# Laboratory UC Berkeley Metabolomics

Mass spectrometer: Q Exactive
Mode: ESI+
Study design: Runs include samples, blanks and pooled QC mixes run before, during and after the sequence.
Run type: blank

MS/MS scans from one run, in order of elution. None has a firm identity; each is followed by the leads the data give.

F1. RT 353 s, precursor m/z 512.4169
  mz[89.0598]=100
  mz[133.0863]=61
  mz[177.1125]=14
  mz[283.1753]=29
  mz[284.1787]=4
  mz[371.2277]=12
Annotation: C26H58NO8+; most likely C26H54O8 as [M+NH4]+. No structure assigned.
Ranked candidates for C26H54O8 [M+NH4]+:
- CCCCCCCCCCCCC(O)COCCOCCOCCOCCOCCOCCO (0.05)
- Dodecylheptaglycol, CCCCCCCCCCCCOCCOCCOCCOCCOCCOCCOCCO (0.05)
- none of these (0.90)
Assigned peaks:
- 89.0598 C4H9O2+
- 133.0863 C6H13O3+
- 177.1125 C8H17O4+
- 283.1753 C12H27O7+

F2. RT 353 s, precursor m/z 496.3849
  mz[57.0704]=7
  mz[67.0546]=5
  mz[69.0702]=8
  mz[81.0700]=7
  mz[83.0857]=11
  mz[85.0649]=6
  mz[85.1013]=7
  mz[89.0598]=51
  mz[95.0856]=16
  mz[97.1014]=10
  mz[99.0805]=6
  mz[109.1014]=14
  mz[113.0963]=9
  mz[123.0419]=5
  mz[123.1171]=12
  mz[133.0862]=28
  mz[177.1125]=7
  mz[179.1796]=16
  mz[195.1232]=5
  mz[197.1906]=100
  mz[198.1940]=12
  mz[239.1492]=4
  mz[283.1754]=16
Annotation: C25H54NO8+; most likely C25H50O8 as [M+NH4]+. No structure assigned.
Assigned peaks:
- 57.0704 C4H9+
- 67.0546 C5H7+
- 69.0702 C5H9+
- 81.0700 C6H9+
- 83.0857 C6H11+
- 85.0649 C5H9O+
- 85.1013 C6H13+
- 89.0598 C4H9O2+
- 95.0856 C7H11+
- 97.1014 C7H13+
- 99.0805 C6H11O+
- 109.1014 C8H13+
- 113.0963 C7H13O+
- 123.1171 C9H15+
- 133.0862 C6H13O3+
- 177.1125 C8H17O4+
- 179.1796 C13H23+
- 195.1232 C8H19O5+
- 197.1906 C13H25O+
- 239.1492 C10H23O6+
- 283.1754 C12H27O7+

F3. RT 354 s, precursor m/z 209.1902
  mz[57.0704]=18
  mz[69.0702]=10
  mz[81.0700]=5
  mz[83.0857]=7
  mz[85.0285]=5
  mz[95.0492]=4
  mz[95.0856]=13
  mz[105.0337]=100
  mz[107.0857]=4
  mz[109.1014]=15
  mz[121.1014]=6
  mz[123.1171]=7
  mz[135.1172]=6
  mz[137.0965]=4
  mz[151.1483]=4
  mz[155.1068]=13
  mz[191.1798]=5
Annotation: The ion is C14H25O+.

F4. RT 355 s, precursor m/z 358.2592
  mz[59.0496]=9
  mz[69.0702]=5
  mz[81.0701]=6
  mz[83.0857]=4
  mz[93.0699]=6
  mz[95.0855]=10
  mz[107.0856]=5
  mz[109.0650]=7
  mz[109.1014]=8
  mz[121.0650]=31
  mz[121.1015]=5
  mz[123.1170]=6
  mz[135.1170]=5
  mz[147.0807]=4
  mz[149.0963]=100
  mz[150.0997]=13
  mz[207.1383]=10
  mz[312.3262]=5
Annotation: Ranked ion formulas (unconfirmed): C19H36NO5+ (85% of fragment height). If C19H36NO5+: fragment formulas: 149.0963 C10H13O+, 147.0807 C10H11O+, 135.1170 C10H15+, 123.1170 C9H15+, 121.1015 C9H13+, 121.0650 C8H9O+, 109.1014 C8H13+, 109.0650 C7H9O+, 107.0856 C8H11+, 95.0855 C7H11+, 93.0699 C7H9+, 83.0857 C6H11+, 81.0701 C6H9+, 69.0702 C5H9+, 59.0496 C3H7O+.

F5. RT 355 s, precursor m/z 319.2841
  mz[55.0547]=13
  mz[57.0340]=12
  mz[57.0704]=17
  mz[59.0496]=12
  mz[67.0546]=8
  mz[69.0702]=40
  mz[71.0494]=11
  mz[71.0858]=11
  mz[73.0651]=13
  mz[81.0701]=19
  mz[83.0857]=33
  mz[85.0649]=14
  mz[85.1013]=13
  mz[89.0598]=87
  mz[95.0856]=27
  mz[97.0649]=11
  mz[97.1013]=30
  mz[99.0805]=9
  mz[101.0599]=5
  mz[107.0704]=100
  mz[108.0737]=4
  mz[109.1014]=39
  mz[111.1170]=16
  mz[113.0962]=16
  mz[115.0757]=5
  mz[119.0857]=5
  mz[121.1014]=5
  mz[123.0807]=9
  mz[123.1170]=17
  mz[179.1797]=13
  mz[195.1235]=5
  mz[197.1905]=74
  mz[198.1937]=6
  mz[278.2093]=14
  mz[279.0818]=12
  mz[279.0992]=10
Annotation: C18H39O4+; most likely C18H38O4 as [M+H]+. No structure assigned.
Assigned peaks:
- 55.0547 C4H7+
- 57.0340 C3H5O+
- 57.0704 C4H9+
- 59.0496 C3H7O+
- 67.0546 C5H7+
- 69.0702 C5H9+
- 71.0494 C4H7O+
- 71.0858 C5H11+
- 73.0651 C4H9O+
- 81.0701 C6H9+
- 83.0857 C6H11+
- 85.0649 C5H9O+
- 85.1013 C6H13+
- 95.0856 C7H11+
- 97.0649 C6H9O+
- 97.1013 C7H13+
- 99.0805 C6H11O+
- 101.0599 C5H9O2+
- 107.0704 C4H11O3+
- 109.1014 C8H13+
- 111.1170 C8H15+
- 113.0962 C7H13O+
- 115.0757 C6H11O2+
- 119.0857 C9H11+
- 121.1014 C9H13+
- 123.0807 C8H11O+
- 123.1170 C9H15+

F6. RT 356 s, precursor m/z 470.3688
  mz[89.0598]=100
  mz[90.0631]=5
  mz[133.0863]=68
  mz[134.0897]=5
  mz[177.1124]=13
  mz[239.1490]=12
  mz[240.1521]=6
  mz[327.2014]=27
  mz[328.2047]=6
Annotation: C23H52NO8+; most likely C23H48O8 as [M+NH4]+. No structure assigned. Likely class: Organooxygen compounds.
Assigned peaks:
- 89.0598 C4H9O2+
- 133.0863 C6H13O3+
- 177.1124 C8H17O4+
- 239.1490 C10H23O6+
- 327.2014 C14H31O8+

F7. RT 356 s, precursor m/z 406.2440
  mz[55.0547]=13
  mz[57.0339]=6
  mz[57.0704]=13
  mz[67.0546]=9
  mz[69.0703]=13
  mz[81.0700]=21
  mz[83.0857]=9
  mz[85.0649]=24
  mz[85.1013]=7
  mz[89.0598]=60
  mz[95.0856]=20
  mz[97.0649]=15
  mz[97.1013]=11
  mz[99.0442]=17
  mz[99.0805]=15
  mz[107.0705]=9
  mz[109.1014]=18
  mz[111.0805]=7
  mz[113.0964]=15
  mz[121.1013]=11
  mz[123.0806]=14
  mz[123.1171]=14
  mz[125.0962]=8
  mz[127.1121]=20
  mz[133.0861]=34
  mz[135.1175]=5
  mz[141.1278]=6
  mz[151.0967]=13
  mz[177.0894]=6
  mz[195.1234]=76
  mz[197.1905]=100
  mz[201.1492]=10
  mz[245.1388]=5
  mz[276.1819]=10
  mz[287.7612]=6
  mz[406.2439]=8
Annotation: C19H36NO8+; most likely C19H32O8 as [M+NH4]+. No structure assigned.
Assigned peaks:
- 55.0547 C4H7+
- 57.0339 C3H5O+
- 57.0704 C4H9+
- 67.0546 C5H7+
- 69.0703 C5H9+
- 81.0700 C6H9+
- 83.0857 C6H11+
- 85.0649 C5H9O+
- 85.1013 C6H13+
- 89.0598 C4H9O2+
- 95.0856 C7H11+
- 97.0649 C6H9O+
- 97.1013 C7H13+
- 99.0442 C5H7O2+
- 99.0805 C6H11O+
- 107.0705 C4H11O3+
- 109.1014 C8H13+
- 111.0805 C7H11O+
- 113.0964 C7H13O+
- 121.1013 C9H13+
- 123.0806 C8H11O+
- 123.1171 C9H15+
- 125.0962 C8H13O+
- 127.1121 C8H15O+
- 133.0861 C6H13O3+
- 135.1175 C10H15+
- 141.1278 C9H17O+
- 151.0967 C6H15O4+
- 195.1234 C8H19O5+
- 197.1905 C13H25O+
- 201.1492 C11H21O3+
- 245.1388 C12H21O5+
- 406.2439 C19H36NO8+ (precursor)

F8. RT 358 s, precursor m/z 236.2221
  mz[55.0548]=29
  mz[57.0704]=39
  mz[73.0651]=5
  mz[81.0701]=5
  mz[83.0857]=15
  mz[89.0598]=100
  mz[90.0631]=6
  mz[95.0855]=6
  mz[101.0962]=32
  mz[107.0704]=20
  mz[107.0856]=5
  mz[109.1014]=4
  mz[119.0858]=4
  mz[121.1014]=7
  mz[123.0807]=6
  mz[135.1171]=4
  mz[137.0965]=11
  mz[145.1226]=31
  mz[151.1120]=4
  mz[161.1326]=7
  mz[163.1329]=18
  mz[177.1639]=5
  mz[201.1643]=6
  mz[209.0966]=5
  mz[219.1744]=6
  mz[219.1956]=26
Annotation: [M+NH4]+ of C12H26O3, probably 1-[2-(2-butoxyethoxy)ethoxy]butane, CCCCOCCOCCOCCCC. Likely class: Organooxygen compounds.
Ranked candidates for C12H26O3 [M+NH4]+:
- 1-[2-(2-butoxyethoxy)ethoxy]butane, CCCCOCCOCCOCCCC (0.74)
- none of these (0.26)
Assigned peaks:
- 55.0548 C4H7+
- 57.0704 C4H9+ (*CCCC)
- 73.0651 C4H9O+ (*OCCCC)
- 81.0701 C6H9+
- 83.0857 C6H11+
- 95.0855 C7H11+
- 101.0962 C6H13O+ (*CCOCCCC)
- 107.0704 C4H11O3+
- 107.0856 C8H11+
- 109.1014 C8H13+
- 121.1014 C9H13+
- 163.1329 C8H19O3+ (*OCCOCCOCCCC)
- 219.1956 C12H27O3+

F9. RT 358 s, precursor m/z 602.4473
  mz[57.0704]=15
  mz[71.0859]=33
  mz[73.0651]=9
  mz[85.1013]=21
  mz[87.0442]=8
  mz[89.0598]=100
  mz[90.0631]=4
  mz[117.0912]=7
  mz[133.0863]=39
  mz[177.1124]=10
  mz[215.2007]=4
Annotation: Tentatively CCCCCCCCCOCCOCCOCCOCCOCCOCCOCCOCCOCCOCCO (C29H60O11, [M+NH4]+). Likely class: Organooxygen compounds.
Ranked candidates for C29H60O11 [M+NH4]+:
- CCCCCCCCCOCCOCCOCCOCCOCCOCCOCCOCCOCCOCCO (0.60)
- none of these (0.40)
Assigned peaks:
- 57.0704 C4H9+
- 71.0859 C5H11+
- 73.0651 C4H9O+
- 85.1013 C6H13+
- 87.0442 C4H7O2+
- 89.0598 C4H9O2+
- 117.0912 C6H13O2+
- 133.0863 C6H13O3+
- 177.1124 C8H17O4+
- 215.2007 C13H27O2+

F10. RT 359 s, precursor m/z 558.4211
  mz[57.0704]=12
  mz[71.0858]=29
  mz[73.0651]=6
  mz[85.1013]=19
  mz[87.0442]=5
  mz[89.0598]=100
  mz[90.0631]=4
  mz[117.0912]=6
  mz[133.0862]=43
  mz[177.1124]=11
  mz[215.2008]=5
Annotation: Tentatively CCCCCCCCCOCCOCCOCCOCCOCCOCCOCCOCCOCCO (C27H56O10, [M+NH4]+). Likely class: Organooxygen compounds.
Ranked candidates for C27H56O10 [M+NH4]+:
- CCCCCCCCCOCCOCCOCCOCCOCCOCCOCCOCCOCCO (0.55)
- none of these (0.45)
Assigned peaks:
- 57.0704 C4H9+
- 71.0858 C5H11+
- 73.0651 C4H9O+
- 85.1013 C6H13+
- 87.0442 C4H7O2+
- 89.0598 C4H9O2+
- 117.0912 C6H13O2+
- 133.0862 C6H13O3+
- 177.1124 C8H17O4+
- 215.2008 C13H27O2+

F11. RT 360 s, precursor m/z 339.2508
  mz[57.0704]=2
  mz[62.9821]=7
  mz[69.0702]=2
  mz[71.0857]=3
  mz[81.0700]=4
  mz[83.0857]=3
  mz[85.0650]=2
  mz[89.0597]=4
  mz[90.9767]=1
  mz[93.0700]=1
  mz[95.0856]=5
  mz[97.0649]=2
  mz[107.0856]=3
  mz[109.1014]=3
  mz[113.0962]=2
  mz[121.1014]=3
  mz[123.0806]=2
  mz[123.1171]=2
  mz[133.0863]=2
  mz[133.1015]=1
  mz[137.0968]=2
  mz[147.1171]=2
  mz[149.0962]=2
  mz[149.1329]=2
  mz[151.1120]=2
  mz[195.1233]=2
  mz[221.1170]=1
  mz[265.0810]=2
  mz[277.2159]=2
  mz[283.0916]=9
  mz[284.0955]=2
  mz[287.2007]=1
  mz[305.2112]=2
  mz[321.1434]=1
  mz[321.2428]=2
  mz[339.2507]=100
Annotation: The ion is C18H36NaO4+. This ion alone may not settle the call.
Assigned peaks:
- 57.0704 C4H9+
- 69.0702 C5H9+
- 71.0857 C5H11+
- 81.0700 C6H9+
- 83.0857 C6H11+
- 85.0650 C5H9O+
- 93.0700 C7H9+
- 95.0856 C7H11+
- 97.0649 C6H9O+
- 107.0856 C8H11+
- 109.1014 C8H13+
- 113.0962 C7H13O+
- 121.1014 C9H13+
- 123.0806 C8H11O+
- 123.1171 C9H15+
- 133.1015 C10H13+
- 137.0968 C9H13O+
- 147.1171 C11H15+
- 149.0962 C10H13O+
- 149.1329 C11H17+
- 151.1120 C10H15O+
- 339.2507 C18H36NaO4+ (precursor)

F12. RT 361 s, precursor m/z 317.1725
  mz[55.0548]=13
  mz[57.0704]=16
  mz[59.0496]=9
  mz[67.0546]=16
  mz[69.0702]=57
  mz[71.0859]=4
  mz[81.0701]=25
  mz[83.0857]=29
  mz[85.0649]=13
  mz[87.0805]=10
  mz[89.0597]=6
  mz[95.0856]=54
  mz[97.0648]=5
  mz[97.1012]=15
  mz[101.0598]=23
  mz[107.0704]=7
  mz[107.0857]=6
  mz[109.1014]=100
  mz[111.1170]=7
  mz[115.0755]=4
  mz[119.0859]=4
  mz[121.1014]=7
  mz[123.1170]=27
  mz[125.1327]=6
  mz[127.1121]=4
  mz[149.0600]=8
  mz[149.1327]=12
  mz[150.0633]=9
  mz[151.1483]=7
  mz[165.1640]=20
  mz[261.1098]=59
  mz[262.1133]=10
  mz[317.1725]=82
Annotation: C17H26NaO4+; most likely C17H26O4 as [M+Na]+. No structure assigned.
Assigned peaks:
- 55.0548 C4H7+
- 57.0704 C4H9+
- 59.0496 C3H7O+
- 67.0546 C5H7+
- 69.0702 C5H9+
- 71.0859 C5H11+
- 81.0701 C6H9+
- 83.0857 C6H11+
- 85.0649 C5H9O+
- 87.0805 C5H11O+
- 95.0856 C7H11+
- 97.0648 C6H9O+
- 97.1012 C7H13+
- 101.0598 C5H9O2+
- 107.0704 C4H11O3+
- 107.0857 C8H11+
- 109.1014 C8H13+
- 111.1170 C8H15+
- 115.0755 C6H11O2+
- 119.0859 C9H11+
- 121.1014 C9H13+
- 123.1170 C9H15+
- 125.1327 C9H17+
- 127.1121 C8H15O+
- 149.0600 C9H9O2+
- 149.1327 C11H17+
- 151.1483 C11H19+
- 165.1640 C12H21+
- 261.1098 C13H18NaO4+
- 317.1725 C17H26NaO4+ (precursor)

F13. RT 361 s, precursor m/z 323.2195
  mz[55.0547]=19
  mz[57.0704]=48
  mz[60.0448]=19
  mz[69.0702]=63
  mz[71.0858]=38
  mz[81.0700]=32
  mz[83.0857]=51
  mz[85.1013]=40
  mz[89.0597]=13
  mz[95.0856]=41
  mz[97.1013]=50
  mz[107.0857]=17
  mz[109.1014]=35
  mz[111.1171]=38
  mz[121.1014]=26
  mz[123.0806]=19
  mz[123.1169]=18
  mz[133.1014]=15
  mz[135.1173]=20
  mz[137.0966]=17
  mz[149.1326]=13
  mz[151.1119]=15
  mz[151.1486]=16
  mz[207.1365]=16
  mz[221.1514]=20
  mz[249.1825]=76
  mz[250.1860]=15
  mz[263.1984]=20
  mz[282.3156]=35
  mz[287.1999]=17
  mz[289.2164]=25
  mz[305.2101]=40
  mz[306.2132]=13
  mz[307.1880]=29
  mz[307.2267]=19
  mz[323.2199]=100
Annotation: Tentative composition C17H32NaO4+. This spectrum alone may not be enough to confirm it.
Assigned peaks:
- 55.0547 C4H7+
- 57.0704 C4H9+
- 69.0702 C5H9+
- 71.0858 C5H11+
- 81.0700 C6H9+
- 83.0857 C6H11+
- 85.1013 C6H13+
- 95.0856 C7H11+
- 97.1013 C7H13+
- 107.0857 C8H11+
- 109.1014 C8H13+
- 111.1171 C8H15+
- 121.1014 C9H13+
- 123.0806 C8H11O+
- 123.1169 C9H15+
- 133.1014 C10H13+
- 135.1173 C10H15+
- 137.0966 C9H13O+
- 149.1326 C11H17+
- 151.1119 C10H15O+
- 151.1486 C11H19+
- 207.1365 C11H20NaO2+
- 221.1514 C12H22NaO2+
- 249.1825 C14H26NaO2+
- 263.1984 C15H28NaO2+
- 305.2101 C17H30NaO3+
- 307.1880 C16H28NaO4+
- 323.2199 C17H32NaO4+ (precursor)

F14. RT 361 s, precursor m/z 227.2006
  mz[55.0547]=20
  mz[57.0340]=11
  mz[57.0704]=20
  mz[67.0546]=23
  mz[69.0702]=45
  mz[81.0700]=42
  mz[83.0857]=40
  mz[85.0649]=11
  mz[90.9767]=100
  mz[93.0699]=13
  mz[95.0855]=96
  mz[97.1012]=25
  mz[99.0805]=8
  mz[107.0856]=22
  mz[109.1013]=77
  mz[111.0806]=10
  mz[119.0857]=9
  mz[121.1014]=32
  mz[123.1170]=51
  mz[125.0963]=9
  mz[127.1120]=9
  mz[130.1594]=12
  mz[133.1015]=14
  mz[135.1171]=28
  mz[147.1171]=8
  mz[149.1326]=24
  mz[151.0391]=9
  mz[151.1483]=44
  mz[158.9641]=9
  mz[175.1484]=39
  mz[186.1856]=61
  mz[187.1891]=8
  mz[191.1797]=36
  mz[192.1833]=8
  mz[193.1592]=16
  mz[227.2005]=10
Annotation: C14H27O2+; most likely C14H26O2 as [M+H]+. No structure assigned.
Assigned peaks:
- 55.0547 C4H7+
- 57.0340 C3H5O+
- 57.0704 C4H9+
- 67.0546 C5H7+
- 69.0702 C5H9+
- 81.0700 C6H9+
- 83.0857 C6H11+
- 85.0649 C5H9O+
- 93.0699 C7H9+
- 95.0855 C7H11+
- 97.1012 C7H13+
- 99.0805 C6H11O+
- 107.0856 C8H11+
- 109.1013 C8H13+
- 111.0806 C7H11O+
- 119.0857 C9H11+
- 121.1014 C9H13+
- 123.1170 C9H15+
- 125.0963 C8H13O+
- 127.1120 C8H15O+
- 147.1171 C11H15+
- 149.1326 C11H17+
- 151.1483 C11H19+
- 175.1484 C13H19+
- 191.1797 C14H23+
- 193.1592 C13H21O+
- 227.2005 C14H27O2+ (precursor)

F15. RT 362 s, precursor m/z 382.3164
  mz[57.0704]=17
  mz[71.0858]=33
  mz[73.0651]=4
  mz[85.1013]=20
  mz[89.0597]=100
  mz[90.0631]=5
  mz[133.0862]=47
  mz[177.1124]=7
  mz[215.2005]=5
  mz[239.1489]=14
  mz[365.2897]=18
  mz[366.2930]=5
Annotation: [M+NH4]+ of C19H40O6; a weak lead is 3,6,9,12,15-Pentaoxatetracosan-1-ol, CCCCCCCCCOCCOCCOCCOCCOCCO or something close to it.
Ranked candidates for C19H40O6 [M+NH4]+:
- 3,6,9,12,15-Pentaoxatetracosan-1-ol, CCCCCCCCCOCCOCCOCCOCCOCCO (0.37)
- CCC(C)CCCCCOCCOCCOCCOCCOCCO (0.07)
- CCCCCCC(C)COCCOCCOCCOCCOCCO (0.07)
- CCCC(C)CCCCOCCOCCOCCOCCOCCO (0.05)
- CCCCCC(C)CCOCCOCCOCCOCCOCCO (0.05)
- none of these (0.39)
Assigned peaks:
- 57.0704 C4H9+
- 71.0858 C5H11+
- 73.0651 C4H9O+
- 85.1013 C6H13+
- 89.0597 C4H9O2+
- 133.0862 C6H13O3+
- 177.1124 C8H17O4+
- 239.1489 C10H23O6+
- 365.2897 C19H41O6+

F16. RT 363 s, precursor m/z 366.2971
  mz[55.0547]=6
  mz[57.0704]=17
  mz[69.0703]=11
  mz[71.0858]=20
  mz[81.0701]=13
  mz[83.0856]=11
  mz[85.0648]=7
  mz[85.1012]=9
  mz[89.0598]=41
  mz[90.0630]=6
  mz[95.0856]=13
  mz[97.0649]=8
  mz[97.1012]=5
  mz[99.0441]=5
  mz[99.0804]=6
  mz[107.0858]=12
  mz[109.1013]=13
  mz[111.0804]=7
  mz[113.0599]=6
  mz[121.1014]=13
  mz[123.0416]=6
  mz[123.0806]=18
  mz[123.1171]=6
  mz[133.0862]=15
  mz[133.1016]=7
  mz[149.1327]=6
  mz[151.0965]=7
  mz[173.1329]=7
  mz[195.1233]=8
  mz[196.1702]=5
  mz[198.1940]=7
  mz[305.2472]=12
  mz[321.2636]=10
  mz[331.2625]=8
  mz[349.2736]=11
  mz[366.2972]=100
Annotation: By mass alone: 151.0965 C6H15O4+, 149.1327 C11H17+, 133.1016 C10H13+, 133.0862 C6H13O3+, 123.1171 C9H15+, 123.0806 C8H11O+, 121.1014 C9H13+, 113.0599 C6H9O2+, 111.0804 C7H11O+, 109.1013 C8H13+, 107.0858 C8H11+, 99.0804 C6H11O+, 99.0441 C5H7O2+, 97.1012 C7H13+, 97.0649 C6H9O+, 95.0856 C7H11+, 89.0598 C4H9O2+, 85.1012 C6H13+, 85.0648 C5H9O+, 83.0856 C6H11+, 81.0701 C6H9+, 71.0858 C5H11+, 69.0703 C5H9+, 57.0704 C4H9+, 55.0547 C4H7+.
